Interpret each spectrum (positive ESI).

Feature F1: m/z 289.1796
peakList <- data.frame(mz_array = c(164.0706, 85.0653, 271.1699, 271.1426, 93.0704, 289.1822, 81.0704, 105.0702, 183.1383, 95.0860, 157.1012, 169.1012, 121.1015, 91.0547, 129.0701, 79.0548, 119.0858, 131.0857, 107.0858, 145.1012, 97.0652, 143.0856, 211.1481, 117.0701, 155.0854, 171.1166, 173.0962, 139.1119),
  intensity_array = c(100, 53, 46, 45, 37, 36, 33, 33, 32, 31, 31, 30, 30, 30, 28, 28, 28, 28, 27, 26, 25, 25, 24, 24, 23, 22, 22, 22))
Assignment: Precursor loses H2O to 271.1699. Fragments with one fitting formula: 171.1166 C13H15+, 169.1012 C13H13+, 157.1012 C12H13+, 155.0854 C12H11+, 145.1012 C11H13+, 143.0856 C11H11+, 139.1119 C9H15O+, 131.0857 C10H11+, 129.0701 C10H9+, 121.1015 C9H13+, 119.0858 C9H11+, 117.0701 C9H9+, 107.0858 C8H11+, 105.0702 C8H9+, 97.0652 C6H9O+, 95.0860 C7H11+, 93.0704 C7H9+, 91.0547 C7H7+, 85.0653 C5H9O+. Commonly read as 91.0547 (benzyl or tropylium), though other structures fit. Eluted at 6.4 min.

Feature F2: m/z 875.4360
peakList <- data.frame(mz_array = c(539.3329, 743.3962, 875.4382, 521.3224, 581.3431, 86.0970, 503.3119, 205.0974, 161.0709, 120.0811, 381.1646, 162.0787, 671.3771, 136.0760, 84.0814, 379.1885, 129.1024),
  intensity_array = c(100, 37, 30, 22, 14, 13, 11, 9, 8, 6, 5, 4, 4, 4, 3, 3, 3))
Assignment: Precursor loses C5H8O4 to 743.3962. Eluted at 6.6 min.

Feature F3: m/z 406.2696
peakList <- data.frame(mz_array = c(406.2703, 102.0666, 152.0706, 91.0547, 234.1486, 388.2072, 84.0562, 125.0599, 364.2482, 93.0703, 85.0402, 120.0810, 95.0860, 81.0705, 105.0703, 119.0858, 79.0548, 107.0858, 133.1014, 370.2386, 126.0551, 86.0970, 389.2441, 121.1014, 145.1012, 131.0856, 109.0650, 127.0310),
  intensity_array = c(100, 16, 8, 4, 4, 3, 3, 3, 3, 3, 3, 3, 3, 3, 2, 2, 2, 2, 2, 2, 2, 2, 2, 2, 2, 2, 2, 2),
  assignment = c("C22H36N3O4+ precursor", "C3H8N3O+", "C8H10NO2+", "C7H7+", "C14H20NO2+ (loss of C8H16N2O2)", NA, "C3H6N3+", "C7H9O2+", "C21H34NO4+ (loss of CH2N2)", "C7H9+", "C3H5N2O+", NA, "C7H11+", "C6H9+", "C8H9+", "C9H11+", "C6H7+", "C8H11+", "C10H13+", NA, "C6H8NO2+", "C5H12N+", "C22H33N2O4+ (loss of NH3)", "C9H13+", "C11H13+", "C10H11+", "C7H9O+", NA))
Assignment: C22H36N3O4+; most likely C22H35N3O4 as [M+H]+. No structure assigned. Likely class: Polypeptides. This scan alone may not settle the call. Confidence 0.90. Eluted at 6.7 min.

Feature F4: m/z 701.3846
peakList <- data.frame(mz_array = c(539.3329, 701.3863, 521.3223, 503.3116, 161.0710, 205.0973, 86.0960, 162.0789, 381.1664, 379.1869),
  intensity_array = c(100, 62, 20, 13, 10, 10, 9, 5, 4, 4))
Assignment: Precursor loses C6H10O5 to 539.3329, C6H12O6 to 521.3223. Fragments with one fitting formula: 86.0960 C5H12N+. Tentative formulas, best first: C34H57N2O13+ (93% of fragment height). Eluted at 6.8 min.

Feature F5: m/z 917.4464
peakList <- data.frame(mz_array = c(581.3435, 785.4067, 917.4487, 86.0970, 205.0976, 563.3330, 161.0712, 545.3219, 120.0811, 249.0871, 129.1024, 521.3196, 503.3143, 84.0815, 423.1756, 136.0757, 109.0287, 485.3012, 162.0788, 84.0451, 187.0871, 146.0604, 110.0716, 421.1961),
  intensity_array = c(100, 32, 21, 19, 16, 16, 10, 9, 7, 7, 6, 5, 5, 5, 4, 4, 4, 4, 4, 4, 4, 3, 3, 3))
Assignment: Precursor loses C5H8O4 to 785.4067. Fragments with one fitting formula: 129.1024 C6H13N2O+, 86.0970 C5H12N+. Commonly read as 86.0970 (leucine or isoleucine immonium), though other structures fit. Eluted at 6.9 min.

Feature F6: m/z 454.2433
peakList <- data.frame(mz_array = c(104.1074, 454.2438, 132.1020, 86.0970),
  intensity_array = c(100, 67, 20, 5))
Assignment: Fragments with one fitting formula: 132.1020 C6H14NO2+, 104.1074 C5H14NO+. Commonly read as 104.1074 (choline), though other structures fit. Tentative formulas, best first: C23H36NO8+ (84% of fragment height). Eluted at 7.0 min.

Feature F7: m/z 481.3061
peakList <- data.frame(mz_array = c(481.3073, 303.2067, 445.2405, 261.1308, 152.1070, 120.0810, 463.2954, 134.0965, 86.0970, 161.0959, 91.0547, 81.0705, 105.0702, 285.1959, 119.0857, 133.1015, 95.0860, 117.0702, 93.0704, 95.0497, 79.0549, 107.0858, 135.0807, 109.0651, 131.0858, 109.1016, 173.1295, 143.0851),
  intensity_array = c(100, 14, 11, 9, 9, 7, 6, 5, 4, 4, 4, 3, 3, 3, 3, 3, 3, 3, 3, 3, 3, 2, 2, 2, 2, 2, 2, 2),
  assignment = c("C29H41N2O4+ precursor", "C18H27N2O2+ (loss of C11H14O2)", NA, NA, "C9H14NO+", NA, "C29H39N2O3+ (loss of H2O)", "C9H12N+", "C5H12N+", "C11H13O+", "C7H7+", "C6H9+", "C8H9+", "C18H25N2O+ (loss of C11H16O3)", "C9H11+", "C10H13+", "C7H11+", "C9H9+", "C7H9+", "C6H7O+", "C6H7+", "C8H11+", "C9H11O+", "C7H9O+", "C10H11+", "C8H13+", "C8H17N2O2+", "C11H11+"))
Assignment: Tentative composition C29H41N2O4+. This scan alone may not settle the call. Confidence 0.87. Eluted at 7.3 min.

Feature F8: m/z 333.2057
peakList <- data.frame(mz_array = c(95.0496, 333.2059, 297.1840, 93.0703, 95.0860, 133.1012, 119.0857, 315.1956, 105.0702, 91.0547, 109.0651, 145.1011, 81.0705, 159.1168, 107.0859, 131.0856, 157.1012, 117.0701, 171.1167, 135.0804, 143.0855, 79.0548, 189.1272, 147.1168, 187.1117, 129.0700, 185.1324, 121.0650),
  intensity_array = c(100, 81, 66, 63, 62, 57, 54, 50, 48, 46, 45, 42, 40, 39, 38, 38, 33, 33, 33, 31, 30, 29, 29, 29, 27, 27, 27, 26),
  assignment = c("C6H7O+", "C20H29O4+ precursor", NA, "C7H9+", "C7H11+", "C10H13+", "C9H11+", "C20H27O3+ (loss of H2O)", "C8H9+", "C7H7+", "C7H9O+", "C11H13+ (loss of C9H16O4)", "C6H9+", "C12H15+ (loss of C8H14O4)", "C8H11+", "C10H11+", "C12H13+ (loss of C8H16O4)", "C9H9+", "C13H15+ (loss of C7H14O4)", "C9H11O+ (loss of C11H18O3)", "C11H11+ (loss of C9H18O4)", "C6H7+", "C13H17O+ (loss of C7H12O3)", "C11H15+ (loss of C9H14O4)", "C13H15O+ (loss of C7H14O3)", "C10H9+", "C14H17+ (loss of C6H12O4)", "C8H9O+"))
Assignment: C20H29O4+; most likely C20H28O4 as [M+H]+. No structure assigned. Confidence 0.81. Eluted at 7.6 min.

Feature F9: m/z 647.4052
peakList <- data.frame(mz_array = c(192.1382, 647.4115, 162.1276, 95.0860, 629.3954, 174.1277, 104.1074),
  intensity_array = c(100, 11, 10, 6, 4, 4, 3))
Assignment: Tentative formulas, best first: C39H55N2O6+ (95% of fragment height). The first would be C39H54N2O6 as [M+H]+. If C39H55N2O6+: main product ions: 629.3954 C39H53N2O5+, 192.1382 C12H18NO+, 162.1276 C11H16N+, 95.0860 C7H11+. Eluted at 8.3 min.

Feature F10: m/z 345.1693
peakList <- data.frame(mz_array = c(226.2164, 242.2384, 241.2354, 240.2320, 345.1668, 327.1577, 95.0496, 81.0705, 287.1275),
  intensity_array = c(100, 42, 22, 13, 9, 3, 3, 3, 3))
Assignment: Composition C20H25O5+; not identified further. This scan alone may not settle the call. Much of the strong signal is not assigned to this ion. Eluted at 8.4 min.

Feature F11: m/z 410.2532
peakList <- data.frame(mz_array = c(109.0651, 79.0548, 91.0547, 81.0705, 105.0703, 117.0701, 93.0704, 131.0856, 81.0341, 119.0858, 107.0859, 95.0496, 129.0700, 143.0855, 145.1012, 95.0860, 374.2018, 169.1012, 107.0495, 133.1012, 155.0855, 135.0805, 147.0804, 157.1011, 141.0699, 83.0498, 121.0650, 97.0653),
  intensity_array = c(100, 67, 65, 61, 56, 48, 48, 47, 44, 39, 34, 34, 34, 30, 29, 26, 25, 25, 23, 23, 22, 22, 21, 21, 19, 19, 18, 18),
  assignment = c("C7H9O+", "C6H7+", "C7H7+", "C6H9+", "C8H9+", "C9H9+", "C7H9+", "C10H11+", "C5H5O+", "C9H11+", "C8H11+", "C6H7O+", "C10H9+", "C11H11+", "C11H13+", "C7H11+", NA, "C13H13+", "C7H7O+", "C10H13+", "C12H11+", "C9H11O+", "C10H11O+", "C12H13+", "C11H9+", "C5H7O+", "C8H9O+", "C6H9O+"))
Assignment: C22H36NO6+; most likely C22H32O6 as [M+NH4]+. No structure assigned. Confidence 0.78. Eluted at 9.0 min.

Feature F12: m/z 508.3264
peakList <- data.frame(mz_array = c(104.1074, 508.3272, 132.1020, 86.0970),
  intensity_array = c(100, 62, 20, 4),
  assignment = c("C5H14NO+", "C28H46NO7+ precursor", "C6H14NO2+", "C5H12N+"))
Assignment: Likely CCC=CCC=CCC=CCC=CCC=CCC(=O)OCC(O)COC(OCC[N+](C)(C)C)C(=O)[O-] or a close isomer (C28H45NO7, [M+H]+). Confidence 0.71. Eluted at 9.5 min.
Chance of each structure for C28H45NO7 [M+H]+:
CCC=CCC=CCC=CCC=CCC=CCC(=O)OCC(O)COC(OCC[N+](C)(C)C)C(=O)[O-]: 0.71
something else: 0.29

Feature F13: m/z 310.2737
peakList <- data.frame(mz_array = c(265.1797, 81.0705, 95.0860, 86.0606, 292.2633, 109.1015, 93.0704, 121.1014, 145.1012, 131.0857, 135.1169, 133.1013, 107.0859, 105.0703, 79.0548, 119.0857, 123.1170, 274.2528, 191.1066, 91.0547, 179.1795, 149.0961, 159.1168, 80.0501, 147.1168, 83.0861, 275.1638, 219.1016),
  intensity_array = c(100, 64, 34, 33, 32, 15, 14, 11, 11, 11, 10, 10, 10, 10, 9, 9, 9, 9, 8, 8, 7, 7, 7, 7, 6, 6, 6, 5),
  assignment = c(NA, "C6H9+", "C7H11+", "C4H8NO+", "C19H34NO+ (loss of H2O)", "C8H13+", "C7H9+", "C9H13+ (loss of C10H23NO2)", "C11H13+ (loss of C8H23NO2)", "C10H11+ (loss of C9H25NO2)", "C10H15+ (loss of C9H21NO2)", "C10H13+ (loss of C9H23NO2)", "C8H11+", "C8H9+", "C6H7+", "C9H11+ (loss of C10H25NO2)", "C9H15+ (loss of C10H21NO2)", "C19H32N+ (loss of 2 H2O)", NA, "C7H7+", "C13H23+ (loss of C6H13NO2)", "C10H13O+ (loss of C9H23NO)", "C12H15+ (loss of C7H21NO2)", "C5H6N+", "C11H15+ (loss of C8H21NO2)", "C6H11+", NA, NA))
Assignment: Composition C19H36NO2+; not identified further. Confidence 0.98. Eluted at 9.7 min.

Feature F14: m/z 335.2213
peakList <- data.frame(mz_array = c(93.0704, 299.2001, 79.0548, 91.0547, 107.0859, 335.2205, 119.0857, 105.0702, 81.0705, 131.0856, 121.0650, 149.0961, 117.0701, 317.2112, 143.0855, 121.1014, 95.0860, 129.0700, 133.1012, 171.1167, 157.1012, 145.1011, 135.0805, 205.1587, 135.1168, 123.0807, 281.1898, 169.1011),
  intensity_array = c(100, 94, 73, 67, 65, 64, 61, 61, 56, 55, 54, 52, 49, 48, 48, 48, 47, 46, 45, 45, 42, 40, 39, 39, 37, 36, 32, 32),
  assignment = c("C7H9+", "C20H27O2+ (loss of 2 H2O)", "C6H7+", "C7H7+", "C8H11+", "C20H31O4+ precursor", "C9H11+", "C8H9+", "C6H9+", "C10H11+", "C8H9O+", "C10H13O+ (loss of C10H18O3)", "C9H9+", "C20H29O3+ (loss of H2O)", "C11H11+ (loss of C9H20O4)", "C9H13+", "C7H11+", "C10H9+", "C10H13+", "C13H15+ (loss of C7H16O4)", "C12H13+ (loss of C8H18O4)", "C11H13+ (loss of C9H18O4)", "C9H11O+", "C14H21O+ (loss of C6H10O3)", "C10H15+", "C8H11O+", "C20H25O+ (loss of 3 H2O)", "C13H13+ (loss of C7H18O4)"))
Assignment: C20H31O4+; most likely C20H30O4 as [M+H]+. No structure assigned. Confidence 0.77. Eluted at 9.8 min.

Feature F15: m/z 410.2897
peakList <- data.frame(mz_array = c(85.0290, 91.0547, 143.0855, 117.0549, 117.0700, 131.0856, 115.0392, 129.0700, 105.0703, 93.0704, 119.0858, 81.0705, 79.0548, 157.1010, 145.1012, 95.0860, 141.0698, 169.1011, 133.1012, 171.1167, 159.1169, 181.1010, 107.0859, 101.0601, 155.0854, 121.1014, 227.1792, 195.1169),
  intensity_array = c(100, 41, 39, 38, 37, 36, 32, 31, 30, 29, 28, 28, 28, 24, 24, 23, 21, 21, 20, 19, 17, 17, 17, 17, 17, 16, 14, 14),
  assignment = c("C4H5O2+", "C7H7+", "C11H11+", "C5H9O3+", "C9H9+", "C10H11+", "C5H7O3+", "C10H9+", "C8H9+", "C7H9+", "C9H11+", "C6H9+", "C6H7+", "C12H13+", "C11H13+", "C7H11+", "C11H9+", "C13H13+", "C10H13+", "C13H15+", "C12H15+", "C14H13+", "C8H11+", "C5H9O2+", "C12H11+", "C9H13+", NA, "C15H15+"))
Assignment: A weak lead: MG 20:5;O, C23H36O5, [M+NH4]+. Confidence 0.50. Eluted at 9.8 min.

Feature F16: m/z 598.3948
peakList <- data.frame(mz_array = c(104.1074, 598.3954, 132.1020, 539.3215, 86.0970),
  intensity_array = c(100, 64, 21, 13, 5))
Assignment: Precursor loses C3H9N to 539.3215. Fragments with one fitting formula: 132.1020 C6H14NO2+, 104.1074 C5H14NO+. Commonly read as 104.1074 (choline), though other structures fit. Tentative formulas, best first: C32H56NO9+ (96% of fragment height). Eluted at 9.9 min.

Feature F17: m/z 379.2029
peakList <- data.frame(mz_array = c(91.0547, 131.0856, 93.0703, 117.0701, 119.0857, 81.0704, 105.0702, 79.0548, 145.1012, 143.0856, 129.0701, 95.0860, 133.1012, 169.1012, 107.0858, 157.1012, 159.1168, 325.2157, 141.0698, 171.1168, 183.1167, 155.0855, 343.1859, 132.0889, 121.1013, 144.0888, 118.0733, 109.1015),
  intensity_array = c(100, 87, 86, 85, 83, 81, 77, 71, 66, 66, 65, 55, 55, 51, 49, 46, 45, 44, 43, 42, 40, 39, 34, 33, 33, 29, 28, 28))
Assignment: Tentative formulas, best first: C21H32O4P+ (85% of fragment height); C22H32ClO3+ (89% of fragment height); C26H28NaO+ (85% of fragment height). The first would be C21H31O4P as [M+H]+. If C21H32O4P+: main product ions: 183.1167 C14H15+, 171.1168 C13H15+, 169.1012 C13H13+, 159.1168 C12H15+, 157.1012 C12H13+, 155.0855 C12H11+, 145.1012 C11H13+, 143.0856 C11H11+, 141.0698 C11H9+, 133.1012 C10H13+, 131.0856 C10H11+, 129.0701 C10H9+, 121.1013 C9H13+, 119.0857 C9H11+, 117.0701 C9H9+, 109.1015 C8H13+, 107.0858 C8H11+, 105.0702 C8H9+, 95.0860 C7H11+, 93.0703 C7H9+, 91.0547 C7H7+, 81.0704 C6H9+, 79.0548 C6H7+. Eluted at 10.0 min.

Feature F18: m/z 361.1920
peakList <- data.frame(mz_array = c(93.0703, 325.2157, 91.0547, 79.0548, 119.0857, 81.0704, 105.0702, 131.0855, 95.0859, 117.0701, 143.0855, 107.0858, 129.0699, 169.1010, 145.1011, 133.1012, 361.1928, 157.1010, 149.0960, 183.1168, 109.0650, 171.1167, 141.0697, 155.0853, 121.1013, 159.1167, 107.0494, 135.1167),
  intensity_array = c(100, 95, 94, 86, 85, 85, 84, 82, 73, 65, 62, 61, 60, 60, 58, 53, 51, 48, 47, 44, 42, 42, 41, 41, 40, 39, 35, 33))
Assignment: Precursor loses HCl to 325.2157. Fragments with one fitting formula: 171.1167 C13H15+, 169.1010 C13H13+, 159.1167 C12H15+, 157.1010 C12H13+, 155.0853 C12H11+, 149.0960 C10H13O+, 145.1011 C11H13+, 143.0855 C11H11+, 141.0697 C11H9+, 135.1167 C10H15+, 133.1012 C10H13+, 131.0855 C10H11+, 129.0699 C10H9+, 121.1013 C9H13+, 119.0857 C9H11+, 117.0701 C9H9+, 109.0650 C7H9O+, 107.0858 C8H11+, 107.0494 C7H7O+, 105.0702 C8H9+, 95.0859 C7H11+, 93.0703 C7H9+, 91.0547 C7H7+, 81.0704 C6H9+, 79.0548 C6H7+. Commonly read as 91.0547 (benzyl or tropylium), though other structures fit. Tentative formulas, best first: C22H30ClO2+ (100% of fragment height). Eluted at 10.0 min.

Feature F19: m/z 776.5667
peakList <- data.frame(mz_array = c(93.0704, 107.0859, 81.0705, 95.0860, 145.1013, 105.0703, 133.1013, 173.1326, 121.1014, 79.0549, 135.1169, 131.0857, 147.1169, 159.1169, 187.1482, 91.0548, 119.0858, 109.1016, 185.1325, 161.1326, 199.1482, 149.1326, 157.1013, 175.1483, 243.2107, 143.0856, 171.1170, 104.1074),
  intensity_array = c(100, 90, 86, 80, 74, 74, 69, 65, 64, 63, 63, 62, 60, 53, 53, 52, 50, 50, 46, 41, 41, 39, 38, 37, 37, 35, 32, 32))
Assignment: Fragments with one fitting formula: 173.1326 C13H17+, 171.1170 C13H15+, 161.1326 C12H17+, 159.1169 C12H15+, 157.1013 C12H13+, 149.1326 C11H17+, 147.1169 C11H15+, 145.1013 C11H13+, 143.0856 C11H11+, 135.1169 C10H15+, 133.1013 C10H13+, 131.0857 C10H11+, 121.1014 C9H13+, 119.0858 C9H11+, 109.1016 C8H13+, 107.0859 C8H11+, 105.0703 C8H9+, 104.1074 C5H14NO+, 95.0860 C7H11+, 93.0704 C7H9+, 91.0548 C7H7+. Commonly read as 104.1074 (choline), 91.0548 (benzyl or tropylium), though other structures fit. Eluted at 10.1 min.

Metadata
Species named by the depositors: Lingulodinium
MS platform: Q Exactive
Study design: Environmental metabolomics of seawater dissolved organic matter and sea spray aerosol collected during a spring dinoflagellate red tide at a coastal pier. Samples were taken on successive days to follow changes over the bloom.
Run details: setting: coastal pier, red tide bloom; method: positive mode; material: seawater dissolved organic matter (PPL extracted)
Study: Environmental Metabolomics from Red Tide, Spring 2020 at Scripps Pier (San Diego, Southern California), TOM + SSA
